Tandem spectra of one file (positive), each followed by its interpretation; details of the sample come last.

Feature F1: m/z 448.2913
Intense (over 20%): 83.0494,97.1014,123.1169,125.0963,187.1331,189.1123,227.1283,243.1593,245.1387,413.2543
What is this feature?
Best ion formula, uncertain: C22H42NO8+. RT = 285 s.
Peak formulas, by exact mass: 413.2543 = C22H37O7+; 245.1387 = C12H21O5+; 243.1593 = C13H23O4+; 227.1283 = C12H19O4+; 189.1123 = C9H17O4+; 187.1331 = C10H19O3+; 123.1169 = C9H15+; 97.1014 = C7H13+; 83.0494 = C5H7O+

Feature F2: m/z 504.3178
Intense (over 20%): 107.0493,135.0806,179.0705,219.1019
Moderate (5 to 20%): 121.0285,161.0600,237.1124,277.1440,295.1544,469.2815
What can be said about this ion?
Best ion formula, uncertain: C25H46NO9+. This ion alone may not settle the call. Estimated probability 0.58. RT = 285 s.
Peak formulas, by exact mass: 469.2815 = C25H41O8+; 277.1440 = C16H21O4+; 237.1124 = C13H17O4+; 219.1019 = C13H15O3+; 179.0705 = C10H11O3+; 161.0600 = C10H9O2+; 121.0285 = C7H5O2+; 107.0493 = C7H7O+

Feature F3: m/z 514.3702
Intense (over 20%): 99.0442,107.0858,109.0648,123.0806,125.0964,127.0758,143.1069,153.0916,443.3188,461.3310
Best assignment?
Low-mass fragments fit 153.0916 C9H13O2+, 143.1069 C8H15O2+, 127.0758 C7H11O2+, 109.0648 C7H9O+, 107.0858 C8H11+, 99.0442 C5H7O2+. Formula candidates: C35H48NO2+ (score 0.42, explains 100%). RT = 286 s

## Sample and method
Source given for the study: Homo sapiens
Acquired on: Q Exactive
Sample: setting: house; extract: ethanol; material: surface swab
Dataset: Homechem LCMS data
